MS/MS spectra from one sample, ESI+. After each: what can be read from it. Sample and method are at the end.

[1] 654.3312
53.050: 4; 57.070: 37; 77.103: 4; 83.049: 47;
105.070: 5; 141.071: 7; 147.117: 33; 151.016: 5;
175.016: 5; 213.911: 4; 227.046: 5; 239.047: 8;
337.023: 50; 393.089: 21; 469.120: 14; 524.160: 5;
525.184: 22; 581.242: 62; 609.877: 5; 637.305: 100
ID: Best ion formula, uncertain: C33H54NO8P2+. Confidence 0.79. Retention 512 s.
Annotated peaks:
- 57.070: C4H9+
- 83.049: C5H7O+
- 105.070: C8H9+
- 141.071: C11H9+
- 147.117: C11H15+
- 151.016: C4H8O4P+
- 175.016: C6H8O4P+
- 227.046: C10H12O4P+
- 239.047: C11H12O4P+
- 337.023: C11H15O8P2+
- 393.089: C18H21NO5P2+•
- 581.242: C29H43O8P2+ loss of C4H11N
- 637.305: C33H51O8P2+ loss of NH3

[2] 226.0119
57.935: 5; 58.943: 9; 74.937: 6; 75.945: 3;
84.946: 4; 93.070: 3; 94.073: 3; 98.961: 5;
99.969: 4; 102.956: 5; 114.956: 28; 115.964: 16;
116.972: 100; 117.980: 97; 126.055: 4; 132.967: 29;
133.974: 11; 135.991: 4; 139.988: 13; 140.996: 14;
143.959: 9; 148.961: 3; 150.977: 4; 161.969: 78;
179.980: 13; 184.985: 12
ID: Likely inorganic or metal-containing ion. Confidence 0.80. Retention 513 s.

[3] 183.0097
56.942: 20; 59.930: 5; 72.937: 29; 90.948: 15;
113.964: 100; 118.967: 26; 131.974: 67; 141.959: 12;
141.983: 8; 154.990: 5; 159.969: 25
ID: Likely inorganic or metal-containing ion. Confidence 0.80. Retention 515 s.

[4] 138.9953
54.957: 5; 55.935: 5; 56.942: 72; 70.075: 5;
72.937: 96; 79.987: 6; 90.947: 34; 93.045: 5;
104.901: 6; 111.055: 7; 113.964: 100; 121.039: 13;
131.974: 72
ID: Likely inorganic or metal-containing ion. Confidence 0.80. Retention 515 s.

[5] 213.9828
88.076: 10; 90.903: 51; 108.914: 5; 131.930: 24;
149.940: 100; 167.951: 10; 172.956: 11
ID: Likely inorganic or metal-containing ion. Confidence 0.80. Retention 516 s.

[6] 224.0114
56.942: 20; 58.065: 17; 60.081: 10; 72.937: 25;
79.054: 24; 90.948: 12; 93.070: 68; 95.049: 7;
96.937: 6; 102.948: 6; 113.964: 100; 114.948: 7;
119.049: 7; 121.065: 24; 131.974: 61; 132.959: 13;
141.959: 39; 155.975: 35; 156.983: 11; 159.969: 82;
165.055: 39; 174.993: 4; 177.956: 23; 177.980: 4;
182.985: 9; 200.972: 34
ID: Likely inorganic or metal-containing ion. Confidence 0.80. Retention 517 s.

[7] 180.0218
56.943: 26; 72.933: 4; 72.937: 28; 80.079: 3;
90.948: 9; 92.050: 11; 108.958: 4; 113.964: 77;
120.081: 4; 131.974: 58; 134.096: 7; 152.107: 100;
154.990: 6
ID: Likely inorganic or metal-containing ion. Confidence 0.80. Retention 520 s.

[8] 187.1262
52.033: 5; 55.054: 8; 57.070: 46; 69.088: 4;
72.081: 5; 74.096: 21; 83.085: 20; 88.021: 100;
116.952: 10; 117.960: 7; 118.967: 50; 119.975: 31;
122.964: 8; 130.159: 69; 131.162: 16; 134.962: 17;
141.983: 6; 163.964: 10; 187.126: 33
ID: Composition C9H19N2S+; not identified further. This scan alone may not settle the call. Retention 528 s.

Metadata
Source: Mus musculus
MS platform: Q Exactive
Study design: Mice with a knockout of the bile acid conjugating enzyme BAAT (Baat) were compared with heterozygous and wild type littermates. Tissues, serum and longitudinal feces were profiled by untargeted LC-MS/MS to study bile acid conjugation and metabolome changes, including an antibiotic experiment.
Genotype: wild type
Material: feces
Extract: 70% methanol
Dataset: BAAT knockout mouse metabolome
Keywords: Mouse, bile acid, BAAT
Repository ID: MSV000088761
